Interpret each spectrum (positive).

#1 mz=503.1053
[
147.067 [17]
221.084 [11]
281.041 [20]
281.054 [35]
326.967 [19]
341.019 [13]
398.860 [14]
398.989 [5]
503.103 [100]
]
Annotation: Reads as siloxane background ion. (p = 0.95). Observed at 336 s.

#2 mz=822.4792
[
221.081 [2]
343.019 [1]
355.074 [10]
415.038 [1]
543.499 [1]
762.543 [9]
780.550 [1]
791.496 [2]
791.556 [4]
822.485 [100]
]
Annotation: Ion formula probably C48H69KN3O6+. Another ion of the same compound would help confirm this. Observed at 348 s.

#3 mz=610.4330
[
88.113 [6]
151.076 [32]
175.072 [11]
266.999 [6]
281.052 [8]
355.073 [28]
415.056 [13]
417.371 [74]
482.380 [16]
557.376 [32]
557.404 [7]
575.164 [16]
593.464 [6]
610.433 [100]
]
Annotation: Fragments with one fitting formula: 151.076 C9H11O2+, 88.113 C5H14N+. Formula: undetermined. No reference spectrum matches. Observed at 189 s.

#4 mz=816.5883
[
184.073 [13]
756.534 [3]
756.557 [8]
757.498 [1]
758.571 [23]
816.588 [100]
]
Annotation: Ion formula probably C46H84NNaO7P+. A better scan would help confirm this. Observed at 395 s.

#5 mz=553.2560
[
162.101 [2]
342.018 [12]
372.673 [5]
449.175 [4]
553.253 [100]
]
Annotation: Ion formula probably C33H38NaO6+. Another ion of the same compound would help confirm this. Observed at 139 s.

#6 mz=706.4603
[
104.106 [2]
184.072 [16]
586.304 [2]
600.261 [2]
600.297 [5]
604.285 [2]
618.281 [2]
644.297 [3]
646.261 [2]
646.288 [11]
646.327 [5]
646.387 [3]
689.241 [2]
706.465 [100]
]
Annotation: Ion formula probably C36H69NO10P+. A better scan would help confirm this. Observed at 119 s.

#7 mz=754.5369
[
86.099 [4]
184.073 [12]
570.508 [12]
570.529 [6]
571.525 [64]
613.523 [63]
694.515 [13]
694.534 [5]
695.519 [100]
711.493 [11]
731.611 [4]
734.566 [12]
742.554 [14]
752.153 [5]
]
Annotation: Composition C42H77NO8P+; not identified further. Likely class: Glycerophospholipids. (p = 0.99). Observed at 397 s.
Assigned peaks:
  184.073 = C5H15NO4P+
  570.508 = C34H68NO5+
  694.515 = C40H73NO6P+
  711.493 = C40H72O8P+

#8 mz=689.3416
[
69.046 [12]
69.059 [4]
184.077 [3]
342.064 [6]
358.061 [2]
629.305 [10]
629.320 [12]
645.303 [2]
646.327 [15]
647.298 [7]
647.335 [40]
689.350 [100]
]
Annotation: Precursor loses C2H2O to 647.335, C3H6 to 647.298, C2H4O2 to 629.320. Formula: undetermined. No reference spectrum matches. Observed at 288 s.

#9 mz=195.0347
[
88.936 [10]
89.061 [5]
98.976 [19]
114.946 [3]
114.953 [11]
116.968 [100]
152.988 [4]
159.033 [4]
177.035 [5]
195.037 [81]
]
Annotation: Reads as inorganic or metal-containing ion. (p = 0.80). Observed at 206 s.

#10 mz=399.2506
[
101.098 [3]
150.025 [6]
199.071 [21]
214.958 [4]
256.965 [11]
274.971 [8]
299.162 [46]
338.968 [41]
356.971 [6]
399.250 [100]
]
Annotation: [M+H]+ of C18H39O7P; probably Tri(butoxyethyl)phosphate, CCCCOCCOP(=O)(OCCOCCCC)OCCOCCCC or a near isomer. Observed at 121 s.

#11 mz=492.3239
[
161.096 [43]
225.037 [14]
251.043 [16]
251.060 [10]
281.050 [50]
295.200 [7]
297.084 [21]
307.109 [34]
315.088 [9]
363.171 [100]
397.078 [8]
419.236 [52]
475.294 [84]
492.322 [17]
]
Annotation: Likely formula C28H43O4P ([M+NH4]+, ion C28H47NO4P+). Likely class: Organic phosphoric acids and derivatives. (p = 0.88). Observed at 142 s.
Assigned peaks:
  161.096 = C11H13O+
  307.109 = C16H20O4P+
  363.171 = C20H28O4P+
  419.236 = C24H36O4P+
  475.294 = C28H44O4P+
  492.322 = C28H47NO4P+ precursor
Structure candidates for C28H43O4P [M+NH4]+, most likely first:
  bis(2,4-ditert-butylphenyl) hydrogen phosphate, CC(C)(C)c1ccc(OP(=O)(O)Oc2ccc(C(C)(C)C)cc2C(C)(C)C)c(C(C)(C)C)c1 (0.40)
  other (0.60)

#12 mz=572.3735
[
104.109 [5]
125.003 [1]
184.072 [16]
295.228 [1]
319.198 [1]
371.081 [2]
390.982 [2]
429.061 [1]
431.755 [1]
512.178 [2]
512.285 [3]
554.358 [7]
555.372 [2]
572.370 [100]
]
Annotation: Probably LPC 22:4, C30H54NO7P, as [M+H]+. A better scan would help confirm this. (p = 0.79). Observed at 117 s.
Assigned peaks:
  184.072 = C5H15NO4P+
  295.228 = C18H31O3+
  554.358 = C30H53NO6P+
  572.370 = C30H55NO7P+ precursor

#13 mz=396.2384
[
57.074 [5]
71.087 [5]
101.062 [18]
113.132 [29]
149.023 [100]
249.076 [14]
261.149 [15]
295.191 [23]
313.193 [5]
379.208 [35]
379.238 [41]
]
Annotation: Ion formula probably C21H34NO6+. (p = 0.85). Observed at 141 s.
Assigned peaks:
  113.132 = C8H17+
  149.023 = C8H5O3+
  261.149 = C16H21O3+
  295.191 = C17H27O4+
Structure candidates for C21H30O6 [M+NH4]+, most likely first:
  CCCCCCCCOC(=O)c1ccccc1C(=O)OCCCCC(=O)O (in silico) (0.06)
  2-[2-ethyl-6-(oxan-2-yloxy)hexoxy]carbonylbenzoic acid, CCC(CCCCOC1CCCCO1)COC(=O)c1ccccc1C(=O)O (0.05)
  CCCCC(CC)COC(=O)c1ccccc1C(=O)OC1(OC)CCCO1 (0.04)
  other (0.85)

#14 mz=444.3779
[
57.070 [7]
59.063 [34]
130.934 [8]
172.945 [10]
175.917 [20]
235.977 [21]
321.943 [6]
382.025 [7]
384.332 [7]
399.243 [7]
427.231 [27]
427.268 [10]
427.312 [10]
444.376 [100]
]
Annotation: Fragments with one fitting formula: 57.070 C4H9+. Formula: undetermined. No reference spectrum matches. Observed at 188 s.

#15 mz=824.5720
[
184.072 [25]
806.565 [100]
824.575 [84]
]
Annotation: Ion formula probably C46H83NO9P+. (p = 0.59). Observed at 281 s.
Assigned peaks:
  184.072 = C5H15NO4P+
  806.565 = C46H81NO8P+
  824.575 = C46H83NO9P+ precursor

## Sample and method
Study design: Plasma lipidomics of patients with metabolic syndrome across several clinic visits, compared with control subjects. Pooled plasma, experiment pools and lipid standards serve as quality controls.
Run type: pooled QC
Study: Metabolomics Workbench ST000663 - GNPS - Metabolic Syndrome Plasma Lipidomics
